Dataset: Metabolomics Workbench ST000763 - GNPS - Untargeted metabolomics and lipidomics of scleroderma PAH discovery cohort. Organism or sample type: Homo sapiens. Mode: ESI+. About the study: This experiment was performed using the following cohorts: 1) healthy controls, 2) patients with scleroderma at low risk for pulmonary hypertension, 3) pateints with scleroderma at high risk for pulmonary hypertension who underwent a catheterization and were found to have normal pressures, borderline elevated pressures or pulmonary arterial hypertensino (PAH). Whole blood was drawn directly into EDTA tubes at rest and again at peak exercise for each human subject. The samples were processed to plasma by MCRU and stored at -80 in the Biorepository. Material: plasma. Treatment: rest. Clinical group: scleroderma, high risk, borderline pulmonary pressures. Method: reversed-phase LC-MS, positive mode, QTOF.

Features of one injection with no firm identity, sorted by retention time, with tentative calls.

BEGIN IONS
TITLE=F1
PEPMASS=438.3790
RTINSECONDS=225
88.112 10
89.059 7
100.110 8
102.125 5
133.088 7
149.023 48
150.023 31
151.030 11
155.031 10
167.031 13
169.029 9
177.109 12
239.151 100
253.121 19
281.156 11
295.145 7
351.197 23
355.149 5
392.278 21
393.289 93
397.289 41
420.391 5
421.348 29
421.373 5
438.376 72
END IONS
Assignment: Best ion formula, uncertain: C23H52NO6+. This scan alone may not settle the call.

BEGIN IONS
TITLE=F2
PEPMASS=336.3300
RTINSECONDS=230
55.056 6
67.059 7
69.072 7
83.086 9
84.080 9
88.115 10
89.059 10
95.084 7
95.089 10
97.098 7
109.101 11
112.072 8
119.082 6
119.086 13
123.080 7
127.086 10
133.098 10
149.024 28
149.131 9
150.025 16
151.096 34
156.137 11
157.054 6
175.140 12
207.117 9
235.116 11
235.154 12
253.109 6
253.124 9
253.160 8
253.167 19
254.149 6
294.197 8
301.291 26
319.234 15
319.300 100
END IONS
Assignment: Fragments with one fitting formula: 119.086 C9H11+, 109.101 C8H13+, 89.059 C4H9O2+, 84.080 C5H10N+, 83.086 C6H11+.

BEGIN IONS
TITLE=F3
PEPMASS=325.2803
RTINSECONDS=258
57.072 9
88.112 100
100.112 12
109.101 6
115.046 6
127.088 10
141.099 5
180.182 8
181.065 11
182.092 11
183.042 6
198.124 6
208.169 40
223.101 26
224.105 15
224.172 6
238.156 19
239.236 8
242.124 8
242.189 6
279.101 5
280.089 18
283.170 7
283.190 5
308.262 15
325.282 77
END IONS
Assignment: Fragments with one fitting formula: 109.101 C8H13+, 100.112 C6H14N+, 88.112 C5H14N+.

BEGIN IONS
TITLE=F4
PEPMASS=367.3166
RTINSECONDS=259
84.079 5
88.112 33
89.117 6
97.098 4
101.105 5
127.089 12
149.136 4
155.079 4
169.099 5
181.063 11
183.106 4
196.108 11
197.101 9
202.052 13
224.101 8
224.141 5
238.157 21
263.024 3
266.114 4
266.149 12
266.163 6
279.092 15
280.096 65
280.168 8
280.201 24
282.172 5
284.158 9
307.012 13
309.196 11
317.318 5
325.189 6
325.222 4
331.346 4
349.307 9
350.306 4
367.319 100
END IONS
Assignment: Losses from the precursor: H2O to 349.307. Fragments with one fitting formula: 88.112 C5H14N+.

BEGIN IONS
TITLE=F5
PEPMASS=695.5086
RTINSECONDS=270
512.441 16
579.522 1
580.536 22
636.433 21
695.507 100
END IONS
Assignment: The ion is C37H73N2NaO6P+. Likely class: Sphingolipids.
Fragment ions: 695.507: C37H73N2NaO6P+ (precursor) | 636.433: C34H64NNaO6P+ (C3H9N lost)

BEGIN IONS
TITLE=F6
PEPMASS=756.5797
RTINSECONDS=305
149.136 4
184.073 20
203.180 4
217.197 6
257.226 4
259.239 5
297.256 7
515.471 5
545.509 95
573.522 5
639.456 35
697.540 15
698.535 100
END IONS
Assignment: Best ion formula, uncertain: C46H78NO7+. This scan alone may not settle the call.
Fragment ions: 698.535: C43H72NO6+ (C3H6O lost) | 697.540: C44H73O6+ (C2H5NO lost) | 573.522: C38H69O3+ (C8H9NO4 lost) | 545.509: C40H65+ | 257.226: C19H29+ | 203.180: C15H23+ | 184.073: C9H12O4+•

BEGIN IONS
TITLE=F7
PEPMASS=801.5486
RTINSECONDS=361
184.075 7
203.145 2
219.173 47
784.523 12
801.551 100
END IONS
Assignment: [M+NH4]+ of C48H69N3O6; best candidate, uncertain: Irganox 3114, CC(C)(C)c1cc(Cn2c(=O)n(Cc3cc(C(C)(C)C)c(O)c(C(C)(C)C)c3)c(=O)n(Cc3cc(C(C)(C)C)c(O)c(C(C)(C)C)c3)c2=O)cc(C(C)(C)C)c1O. Likely class: Benzene and substituted derivatives.
Structure candidates for C48H69N3O6 [M+NH4]+, most likely first: Irganox 3114, CC(C)(C)c1cc(Cn2c(=O)n(Cc3cc(C(C)(C)C)c(O)c(C(C)(C)C)c3)c(=O)n(Cc3cc(C(C)(C)C)c(O)c(C(C)(C)C)c3)c2=O)cc(C(C)(C)C)c1O: 63% | not listed: 37%
Fragment ions: 801.551: C48H73N4O6+ (precursor) | 784.523: C48H70N3O6+ (NH3 lost) | 219.173: C15H23O+ | 184.075: C12H10NO+

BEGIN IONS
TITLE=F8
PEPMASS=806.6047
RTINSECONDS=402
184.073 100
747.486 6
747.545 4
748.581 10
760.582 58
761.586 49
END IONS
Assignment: Best ion formula, uncertain: C47H85NO7P+. This scan alone may not settle the call.
Fragment ions: 761.586: C46H82O6P+ (CH3NO lost) | 760.582: C46H81O6P+• | 748.581: C45H81O6P+• | 184.073: C5H15NO4P+

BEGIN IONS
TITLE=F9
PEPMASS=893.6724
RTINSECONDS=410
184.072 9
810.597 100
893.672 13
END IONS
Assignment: Best ion formula, uncertain: C51H94N2O8P+.
Fragment ions: 893.672: C51H94N2O8P+ (precursor) | 810.597: C46H85NO8P+ (C5H9N lost) | 184.072: C5H15NO4P+

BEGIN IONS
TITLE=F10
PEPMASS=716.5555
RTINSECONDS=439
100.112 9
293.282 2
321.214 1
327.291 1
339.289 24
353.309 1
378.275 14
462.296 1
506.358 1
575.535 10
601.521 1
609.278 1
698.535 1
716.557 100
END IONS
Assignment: Best ion formula, uncertain: C40H79NO7P+.
Fragment ions: 716.557: C40H79NO7P+ (precursor) | 601.521: C39H69O4+ (CH10NO3P lost) | 506.358: C26H53NO6P+ | 462.296: C23H45NO6P+ | 378.275: C19H41NO4P+ | 339.289: C21H39O3+ | 327.291: C20H39O3+ | 100.112: C6H14N+

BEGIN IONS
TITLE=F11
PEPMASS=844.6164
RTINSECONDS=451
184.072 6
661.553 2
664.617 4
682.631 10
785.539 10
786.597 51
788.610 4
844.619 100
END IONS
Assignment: C48H88NNaO7P+; most likely C48H88NO7P as [M+Na]+. No structure assigned. Likely class: Glycerophospholipids. This scan alone may not settle the call.
Fragment ions: 844.619: C48H88NNaO7P+ (precursor) | 786.597: C48H83O6P+•

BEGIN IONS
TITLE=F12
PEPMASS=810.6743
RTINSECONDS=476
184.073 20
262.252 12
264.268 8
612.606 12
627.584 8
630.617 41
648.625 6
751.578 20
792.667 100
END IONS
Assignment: A weak lead: HexCer 42:2;O2, C48H91NO8, [M+H]+.
Fragment ions: 792.667: C48H90NO7+ (H2O lost) | 648.625: C42H82NO3+ (C6H10O5 lost) | 630.617: C42H80NO2+ (C6H12O6 lost) | 264.268: C18H34N+ | 262.252: C18H32N+ | 184.073: C9H12O4+•

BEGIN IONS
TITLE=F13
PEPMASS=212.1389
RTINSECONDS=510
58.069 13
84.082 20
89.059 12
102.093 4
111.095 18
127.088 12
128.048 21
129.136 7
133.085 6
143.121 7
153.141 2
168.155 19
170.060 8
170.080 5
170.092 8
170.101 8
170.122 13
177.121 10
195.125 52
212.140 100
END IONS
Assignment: Losses from the precursor: C3H6 to 170.092. Fragments with one fitting formula: 89.059 C4H9O2+, 84.082 C5H10N+. Often a marker: 89.059 (polyethylene glycol unit), 84.082 (lysine or pipecolate immonium); isomers are possible.

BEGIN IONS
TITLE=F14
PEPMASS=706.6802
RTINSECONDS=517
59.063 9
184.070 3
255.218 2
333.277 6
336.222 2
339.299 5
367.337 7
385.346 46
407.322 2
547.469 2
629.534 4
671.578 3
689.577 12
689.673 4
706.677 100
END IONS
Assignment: Formula candidates: C44H88N3O3+ (score 0.34, explains 56%).

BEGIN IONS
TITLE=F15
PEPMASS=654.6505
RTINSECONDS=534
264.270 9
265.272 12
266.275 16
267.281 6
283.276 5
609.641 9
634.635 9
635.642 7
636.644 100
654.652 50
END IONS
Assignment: Losses from the precursor: H2O to 636.644. Formula candidates: C45H84NO+ (score 0.14, explains 30%).

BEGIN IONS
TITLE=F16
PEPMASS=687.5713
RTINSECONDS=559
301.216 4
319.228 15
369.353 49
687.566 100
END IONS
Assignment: Best ion formula, uncertain: C47H75O3+. Another ion of the same compound would help confirm this.
Fragment ions: 687.566: C47H75O3+ (precursor) | 369.353: C27H45+ | 319.228: C20H31O3+ | 301.216: C20H29O2+
